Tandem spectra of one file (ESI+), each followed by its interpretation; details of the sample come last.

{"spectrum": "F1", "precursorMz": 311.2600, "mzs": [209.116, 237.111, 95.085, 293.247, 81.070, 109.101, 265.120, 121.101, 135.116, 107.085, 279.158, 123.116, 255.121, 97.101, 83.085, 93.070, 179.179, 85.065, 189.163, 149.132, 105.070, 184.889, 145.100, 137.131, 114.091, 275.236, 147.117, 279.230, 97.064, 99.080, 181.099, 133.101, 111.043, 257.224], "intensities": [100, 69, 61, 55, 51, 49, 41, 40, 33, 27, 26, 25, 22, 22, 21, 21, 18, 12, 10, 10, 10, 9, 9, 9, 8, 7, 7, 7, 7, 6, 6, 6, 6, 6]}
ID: By mass alone: 111.043 C6H7O2+, 109.101 C8H13+, 107.085 C8H11+, 105.070 C8H9+, 99.080 C6H11O+, 97.101 C7H13+, 97.064 C6H9O+, 95.085 C7H11+, 93.070 C7H9+, 85.065 C5H9O+, 83.085 C6H11+, 81.070 C6H9+. Retention 644 s.

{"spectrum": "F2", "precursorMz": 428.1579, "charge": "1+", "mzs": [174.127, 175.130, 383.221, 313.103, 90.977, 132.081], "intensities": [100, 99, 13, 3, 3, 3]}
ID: Tentative formulas, best first: C25H22N3O4+ (81% of fragment height). By mass alone: 174.127 C12H16N+. Retention 628 s.

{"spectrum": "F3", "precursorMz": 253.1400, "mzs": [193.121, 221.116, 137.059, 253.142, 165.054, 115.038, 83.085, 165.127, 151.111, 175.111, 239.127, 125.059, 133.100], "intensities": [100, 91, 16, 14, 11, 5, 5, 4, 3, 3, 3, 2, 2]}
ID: By mass alone: 115.038 C5H7O3+, 83.085 C6H11+. Retention 632 s.

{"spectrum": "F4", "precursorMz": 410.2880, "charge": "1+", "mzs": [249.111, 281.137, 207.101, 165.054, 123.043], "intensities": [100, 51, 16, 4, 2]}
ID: Tentative formulas, best first: C23H40NO5+ (59% of fragment height). Retention 663 s.

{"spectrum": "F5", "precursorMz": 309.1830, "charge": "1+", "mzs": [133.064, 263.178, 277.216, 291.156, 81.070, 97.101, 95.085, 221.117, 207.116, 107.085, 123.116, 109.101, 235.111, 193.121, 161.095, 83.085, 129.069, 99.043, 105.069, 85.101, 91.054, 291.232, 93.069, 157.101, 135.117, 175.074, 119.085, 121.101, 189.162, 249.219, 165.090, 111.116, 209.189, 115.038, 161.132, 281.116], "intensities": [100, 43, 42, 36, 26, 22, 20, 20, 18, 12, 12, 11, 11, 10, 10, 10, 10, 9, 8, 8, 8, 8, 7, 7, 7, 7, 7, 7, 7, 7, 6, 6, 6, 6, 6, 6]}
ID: Tentative composition C21H25O2+. (p = 0.80). Retention 642 s.
Peaks:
  81.070 C6H9+
  83.085 C6H11+
  85.101 C6H13+
  91.054 C7H7+
  93.069 C7H9+
  95.085 C7H11+
  97.101 C7H13+
  99.043 C5H7O2+
  105.069 C8H9+
  107.085 C8H11+
  109.101 C8H13+
  111.116 C8H15+
  119.085 C9H11+
  121.101 C9H13+
  123.116 C9H15+
  129.069 C10H9+
  133.064 C9H9O+
  135.117 C10H15+
  157.101 C12H13+
  161.095 C11H13O+
  161.132 C12H17+
  165.090 C10H13O2+
  175.074 C11H11O2+
  193.121 C12H17O2+
  207.116 C16H15+
  235.111 C17H15O+
  263.178 C20H23+

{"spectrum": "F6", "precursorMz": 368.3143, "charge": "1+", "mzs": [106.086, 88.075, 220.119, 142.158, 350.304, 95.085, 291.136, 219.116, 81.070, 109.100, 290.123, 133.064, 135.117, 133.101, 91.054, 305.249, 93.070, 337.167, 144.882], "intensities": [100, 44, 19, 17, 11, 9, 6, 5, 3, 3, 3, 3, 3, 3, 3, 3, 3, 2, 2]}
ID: Tentatively the lipid FA 18:2 amide of diethanolamine (C22H41NO3, [M+H]+). (p = 0.67). Retention 639 s.
Peaks:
  88.075 C4H10NO+
  95.085 C7H11+
  106.086 C4H12NO2+
  142.158 C9H20N+
  350.304 C22H40NO2+

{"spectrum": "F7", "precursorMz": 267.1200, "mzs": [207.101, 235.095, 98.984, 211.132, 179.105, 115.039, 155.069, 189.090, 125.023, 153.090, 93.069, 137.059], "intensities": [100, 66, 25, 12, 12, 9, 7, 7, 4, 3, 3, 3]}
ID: C14H19O5+; most likely C14H18O5 as [M+H]+. No structure assigned. (p = 0.88). Retention 615 s.
Peaks:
  115.039 C5H7O3+
  125.023 C6H5O3+
  155.069 C8H11O3+
  179.105 C11H15O2+
  189.090 C12H13O2+
  207.101 C12H15O3+
  211.132 C12H19O3+
  235.095 C13H15O4+

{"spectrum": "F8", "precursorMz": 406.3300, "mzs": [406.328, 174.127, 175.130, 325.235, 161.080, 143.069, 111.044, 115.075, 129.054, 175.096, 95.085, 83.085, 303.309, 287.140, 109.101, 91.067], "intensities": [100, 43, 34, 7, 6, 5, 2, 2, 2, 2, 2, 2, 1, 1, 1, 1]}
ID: By mass alone: 174.127 C12H16N+, 161.080 C7H13O4+, 115.075 C6H11O2+, 111.044 C6H7O2+. Retention 656 s.

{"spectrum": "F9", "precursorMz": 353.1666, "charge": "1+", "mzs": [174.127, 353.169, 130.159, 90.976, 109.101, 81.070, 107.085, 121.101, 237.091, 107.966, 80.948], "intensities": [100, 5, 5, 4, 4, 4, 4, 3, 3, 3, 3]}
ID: Tentative composition C21H25N2OS+. (p = 0.61). Retention 623 s.
Peaks:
  174.127 C12H16N+
  353.169 C21H25N2OS+ (precursor)

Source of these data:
Source given for the study: environmental samples
MS platform: Q Exactive
Material: soil dissolved organic matter
Setting: Amazon rain-forest soil
Method: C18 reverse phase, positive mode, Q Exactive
Extract: solid phase extraction (PPL), methanol
Title: Soil DOM
Keywords: DOM, Dissolved Organic Matter, Environmnetal Metabolomics, Soil
Repository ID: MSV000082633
